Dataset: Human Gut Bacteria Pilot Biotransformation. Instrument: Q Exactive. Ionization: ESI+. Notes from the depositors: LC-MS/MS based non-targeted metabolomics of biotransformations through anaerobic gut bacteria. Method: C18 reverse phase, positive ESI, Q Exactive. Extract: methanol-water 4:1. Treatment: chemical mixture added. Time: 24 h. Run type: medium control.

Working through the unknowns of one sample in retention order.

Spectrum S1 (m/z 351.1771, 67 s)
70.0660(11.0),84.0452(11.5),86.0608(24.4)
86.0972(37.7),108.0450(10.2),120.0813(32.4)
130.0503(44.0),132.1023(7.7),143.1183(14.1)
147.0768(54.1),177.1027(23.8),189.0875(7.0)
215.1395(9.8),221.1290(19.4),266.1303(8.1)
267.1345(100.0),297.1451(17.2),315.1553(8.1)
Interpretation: Tentative composition C14H27N2O8+.
Assigned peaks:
  70.0660 C4H8N+
  84.0452 C4H6NO+
  86.0608 C4H8NO+
  86.0972 C5H12N+
  108.0450 C6H6NO+
  120.0813 C8H10N+
  130.0503 C5H8NO3+
  132.1023 C6H14NO2+
  143.1183 C7H15N2O+
  147.0768 C5H11N2O3+
  177.1027 C10H13N2O+
  189.0875 C7H13N2O4+
  215.1395 C10H19N2O3+
  221.1290 C12H17N2O2+
  267.1345 C13H19N2O4+ loss of CH8O4
  297.1451 C14H21N2O5+ loss of 3 H2O
  315.1553 C14H23N2O6+ loss of 2 H2O

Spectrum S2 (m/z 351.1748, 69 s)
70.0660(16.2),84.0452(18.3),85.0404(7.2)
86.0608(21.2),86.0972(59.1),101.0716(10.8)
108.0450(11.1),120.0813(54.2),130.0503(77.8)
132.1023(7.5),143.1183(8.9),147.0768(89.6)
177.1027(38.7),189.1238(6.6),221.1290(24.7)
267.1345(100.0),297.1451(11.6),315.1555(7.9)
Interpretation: Small ions: 147.0768 C5H11N2O3+, 143.1183 C7H15N2O+, 132.1023 C6H14NO2+, 130.0503 C5H8NO3+, 120.0813 C8H10N+, 108.0450 C6H6NO+, 101.0716 C4H9N2O+, 86.0972 C5H12N+, 86.0608 C4H8NO+, 85.0404 C3H5N2O+, 84.0452 C4H6NO+, 70.0660 C4H8N+. Commonly read as 120.0813 (phenylalanine immonium), 86.0972 (leucine or isoleucine immonium), 84.0452 (glutamate or glutamine fragment), though other structures fit. No formula scored well. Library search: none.

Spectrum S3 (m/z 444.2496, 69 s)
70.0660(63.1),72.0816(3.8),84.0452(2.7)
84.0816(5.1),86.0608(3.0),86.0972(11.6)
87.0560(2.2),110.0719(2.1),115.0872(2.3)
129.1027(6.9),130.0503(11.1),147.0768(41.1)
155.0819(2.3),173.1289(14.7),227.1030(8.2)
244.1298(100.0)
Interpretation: Small ions: 173.1289 C8H17N2O2+, 147.0768 C5H11N2O3+, 130.0503 C5H8NO3+, 129.1027 C6H13N2O+, 86.0972 C5H12N+, 84.0816 C5H10N+, 70.0660 C4H8N+. Commonly read as 70.0660 (proline immonium), though other structures fit. Formula candidates: C24H34N3O5+ (score 0.12, explains 100%). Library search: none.

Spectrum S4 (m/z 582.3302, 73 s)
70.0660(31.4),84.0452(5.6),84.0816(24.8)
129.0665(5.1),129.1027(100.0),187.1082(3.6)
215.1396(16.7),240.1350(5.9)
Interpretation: Small ions: 129.1027 C6H13N2O+, 129.0665 C5H9N2O2+, 84.0816 C5H10N+, 84.0452 C4H6NO+, 70.0660 C4H8N+. Commonly read as 84.0816 (lysine or pipecolate immonium), 70.0660 (proline immonium), though other structures fit. Formula candidates: C31H44N5O6+ (score 0.15, explains 97%). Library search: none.

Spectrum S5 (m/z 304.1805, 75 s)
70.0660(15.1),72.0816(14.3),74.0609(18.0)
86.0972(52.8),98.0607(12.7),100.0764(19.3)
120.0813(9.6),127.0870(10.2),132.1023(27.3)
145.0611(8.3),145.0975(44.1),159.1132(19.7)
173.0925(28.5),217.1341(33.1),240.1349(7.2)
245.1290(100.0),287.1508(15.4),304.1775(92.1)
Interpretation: Small ions: 159.1132 C7H15N2O2+, 145.0975 C6H13N2O2+, 132.1023 C6H14NO2+, 127.0870 C6H11N2O+, 120.0813 C8H10N+, 100.0764 C5H10NO+, 98.0607 C5H8NO+, 86.0972 C5H12N+, 74.0609 C3H8NO+, 72.0816 C4H10N+, 70.0660 C4H8N+. Commonly read as 86.0972 (leucine or isoleucine immonium), 70.0660 (proline immonium), though other structures fit. No formula scored well. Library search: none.

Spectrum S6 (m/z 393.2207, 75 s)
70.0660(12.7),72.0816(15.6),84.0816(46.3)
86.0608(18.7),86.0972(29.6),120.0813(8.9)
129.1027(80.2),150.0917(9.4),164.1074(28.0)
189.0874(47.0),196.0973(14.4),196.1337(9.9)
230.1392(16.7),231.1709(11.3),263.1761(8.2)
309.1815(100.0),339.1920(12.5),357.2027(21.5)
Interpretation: Small ions: 164.1074 C10H14NO+, 150.0917 C9H12NO+, 129.1027 C6H13N2O+, 120.0813 C8H10N+, 86.0972 C5H12N+, 86.0608 C4H8NO+, 84.0816 C5H10N+, 72.0816 C4H10N+, 70.0660 C4H8N+. Commonly read as 86.0972 (leucine or isoleucine immonium), 84.0816 (lysine or pipecolate immonium), though other structures fit. No formula scored well. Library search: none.

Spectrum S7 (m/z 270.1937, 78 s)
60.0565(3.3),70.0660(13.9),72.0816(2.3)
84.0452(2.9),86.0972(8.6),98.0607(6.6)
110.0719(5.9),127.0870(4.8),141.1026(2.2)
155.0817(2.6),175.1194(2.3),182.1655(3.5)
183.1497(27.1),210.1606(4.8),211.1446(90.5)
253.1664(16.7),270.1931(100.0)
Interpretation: Tentatively cyclo(L-Leu-Arg), CC(C)CC1NC(=O)C(CCCNC(=N)N)NC1=O or a related isomer (C12H23N5O2, [M+H]+). Likely class: Carboxylic acids and derivatives.
Assigned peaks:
  70.0660 C4H8N+
  86.0972 C5H12N+
  98.0607 C5H8NO+
  110.0719 C5H8N3+
  127.0870 C6H11N2O+
  183.1497 C10H19N2O+ loss of C2H5N3O
  210.1606 C11H20N3O+ loss of CH4N2O
  211.1446 C11H19N2O2+ loss of CH5N3
  253.1664 C12H21N4O2+ loss of NH3
  270.1931 precursor
Candidates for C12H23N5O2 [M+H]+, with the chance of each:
  cyclo(L-Leu-Arg), CC(C)CC1NC(=O)C(CCCNC(=N)N)NC1=O, p=0.36
  CCC(C)C1NC(=O)C(CCCNC(=N)N)NC1=O (in silico), p=0.08
  not listed, p=0.56

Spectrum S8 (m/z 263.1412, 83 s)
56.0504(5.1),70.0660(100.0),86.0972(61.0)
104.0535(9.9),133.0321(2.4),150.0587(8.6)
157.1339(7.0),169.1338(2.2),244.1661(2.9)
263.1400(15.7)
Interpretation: Small ions: 157.1339 C8H17N2O+, 86.0972 C5H12N+, 70.0660 C4H8N+. Commonly read as 86.0972 (leucine or isoleucine immonium), 70.0660 (proline immonium), though other structures fit. No formula scored well. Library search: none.

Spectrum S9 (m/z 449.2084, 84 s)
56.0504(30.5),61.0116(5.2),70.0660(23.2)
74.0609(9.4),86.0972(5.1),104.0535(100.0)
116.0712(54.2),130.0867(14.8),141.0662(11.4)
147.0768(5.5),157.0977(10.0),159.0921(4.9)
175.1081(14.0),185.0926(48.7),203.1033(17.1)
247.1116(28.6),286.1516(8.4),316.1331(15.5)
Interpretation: Tentatively CSCCC(NC(=O)C(NC(=O)C(N)C(C)O)C(C)O)C(=O)N1CCCC1C(=O)O or a related isomer (C18H32N4O7S, [M+H]+). Likely class: Carboxylic acids and derivatives.
Assigned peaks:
  56.0504 C3H6N+
  61.0116 C2H5S+
  70.0660 C4H8N+
  74.0609 C3H8NO+
  86.0972 C5H12N+
  104.0535 C4H10NS+
  116.0712 C5H10NO2+
  130.0867 C6H12NO2+
  141.0662 C6H9N2O2+
  147.0768 C5H11N2O3+
  157.0977 C7H13N2O2+
  159.0921 C10H11N2+
  175.1081 C7H15N2O3+
  185.0926 C8H13N2O3+
  203.1033 C8H15N2O4+
  247.1116 C10H19N2O3S+
  316.1331 C13H22N3O4S+
Candidates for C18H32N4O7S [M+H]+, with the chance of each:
  CSCCC(NC(=O)C(NC(=O)C(N)C(C)O)C(C)O)C(=O)N1CCCC1C(=O)O, p=0.55
  not listed, p=0.45

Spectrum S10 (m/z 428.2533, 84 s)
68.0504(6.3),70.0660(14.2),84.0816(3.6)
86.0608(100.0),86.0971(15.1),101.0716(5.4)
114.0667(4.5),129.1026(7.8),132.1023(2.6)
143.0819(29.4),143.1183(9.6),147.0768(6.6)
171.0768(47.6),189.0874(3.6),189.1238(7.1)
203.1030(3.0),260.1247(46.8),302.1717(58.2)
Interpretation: Ion C19H34N5O6+, likely [M+H]+ of C19H33N5O6; structure open. Likely class: Polypeptides. A better scan would help confirm this.
Assigned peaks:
  68.0504 C4H6N+
  70.0660 C4H8N+
  86.0608 C4H8NO+
  86.0971 C5H12N+
  101.0716 C4H9N2O+
  114.0667 C4H8N3O+
  129.1026 C6H13N2O+
  143.0819 C6H11N2O2+
  143.1183 C7H15N2O+
  147.0768 C5H11N2O3+
  171.0768 C7H11N2O3+
  189.1238 C8H17N2O3+
  260.1247 C10H18N3O5+
  302.1717 C13H24N3O5+
Candidates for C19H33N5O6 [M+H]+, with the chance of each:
  CCC(C)C(NC(=O)C(C)N)C(=O)N1CCCC1C(=O)NC(CCC(N)=O)C(=O)O (in silico), p=0.08
  CC(C)CC(NC(=O)C(C)N)C(=O)N1CCCC1C(=O)NC(CCC(N)=O)C(=O)O (in silico), p=0.06
  not listed, p=0.86

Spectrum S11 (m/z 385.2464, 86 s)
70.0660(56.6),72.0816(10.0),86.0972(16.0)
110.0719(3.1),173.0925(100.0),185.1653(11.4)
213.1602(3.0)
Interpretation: Ion C18H33N4O5+, likely [M+H]+ of C18H32N4O5; structure open.
Assigned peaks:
  70.0660 C4H8N+
  72.0816 C4H10N+
  86.0972 C5H12N+
  173.0925 C7H13N2O3+
  185.1653 C10H21N2O+

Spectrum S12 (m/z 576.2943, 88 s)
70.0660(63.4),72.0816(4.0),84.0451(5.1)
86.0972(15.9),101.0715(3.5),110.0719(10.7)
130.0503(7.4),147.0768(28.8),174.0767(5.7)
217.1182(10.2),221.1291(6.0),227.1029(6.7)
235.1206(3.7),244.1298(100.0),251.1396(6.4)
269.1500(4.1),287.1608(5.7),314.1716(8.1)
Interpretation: Small ions: 147.0768 C5H11N2O3+, 130.0503 C5H8NO3+, 110.0719 C5H8N3+, 86.0972 C5H12N+, 84.0451 C4H6NO+, 70.0660 C4H8N+. Commonly read as 86.0972 (leucine or isoleucine immonium), 70.0660 (proline immonium), though other structures fit. No formula scored well. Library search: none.

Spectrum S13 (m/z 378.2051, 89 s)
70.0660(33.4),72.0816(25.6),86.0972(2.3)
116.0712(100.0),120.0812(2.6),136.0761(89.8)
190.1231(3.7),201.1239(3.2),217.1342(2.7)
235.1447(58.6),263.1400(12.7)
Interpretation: Tentatively Tyr-Val-Pro, CC(C)C(NC(=O)C(N)Cc1ccc(O)cc1)C(=O)N1CCCC1C(=O)O or a related isomer (C19H27N3O5, [M+H]+). Likely class: Carboxylic acids and derivatives.
Assigned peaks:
  70.0660 C4H8N+
  72.0816 C4H10N+
  116.0712 C5H10NO2+
  136.0761 C8H10NO+
  235.1447 C13H19N2O2+
  263.1400 C14H19N2O3+
Candidates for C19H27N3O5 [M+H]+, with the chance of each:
  Val-Tyr-Pro, CC(C)C(N)C(=O)NC(Cc1ccc(O)cc1)C(=O)N1CCCC1C(=O)O, p=0.27
  Tyr-Val-Pro, CC(C)C(NC(=O)C(N)Cc1ccc(O)cc1)C(=O)N1CCCC1C(=O)O, p=0.20
  not listed, p=0.53

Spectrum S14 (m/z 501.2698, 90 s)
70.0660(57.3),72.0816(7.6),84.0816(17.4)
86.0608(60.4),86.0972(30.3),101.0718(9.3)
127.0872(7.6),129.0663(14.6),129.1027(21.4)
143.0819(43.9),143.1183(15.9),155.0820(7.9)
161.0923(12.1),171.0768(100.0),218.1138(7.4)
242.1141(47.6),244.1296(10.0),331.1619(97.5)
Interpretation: Ion C21H37N6O8+, likely [M+H]+ of C21H36N6O8; structure open. A better scan would help confirm this.
Assigned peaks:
  70.0660 C4H8N+
  72.0816 C4H10N+
  84.0816 C5H10N+
  86.0608 C4H8NO+
  86.0972 C5H12N+
  101.0718 C4H9N2O+
  127.0872 C6H11N2O+
  129.0663 C5H9N2O2+
  129.1027 C6H13N2O+
  143.0819 C6H11N2O2+
  143.1183 C7H15N2O+
  155.0820 C7H11N2O2+
  161.0923 C6H13N2O3+
  171.0768 C7H11N2O3+
  218.1138 C8H16N3O4+
  242.1141 C10H16N3O4+
  244.1296 C10H18N3O4+
  331.1619 C13H23N4O6+

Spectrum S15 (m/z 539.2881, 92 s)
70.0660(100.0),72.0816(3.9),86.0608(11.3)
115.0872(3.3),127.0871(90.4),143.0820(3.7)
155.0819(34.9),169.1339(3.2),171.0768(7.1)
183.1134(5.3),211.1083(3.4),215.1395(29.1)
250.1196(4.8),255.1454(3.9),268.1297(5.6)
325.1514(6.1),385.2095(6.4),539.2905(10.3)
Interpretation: Small ions: 171.0768 C7H11N2O3+, 155.0819 C7H11N2O2+, 127.0871 C6H11N2O+, 86.0608 C4H8NO+, 70.0660 C4H8N+. Commonly read as 70.0660 (proline immonium), though other structures fit. Formula candidates: C29H39N4O6+ (score 0.12, explains 100%). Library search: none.
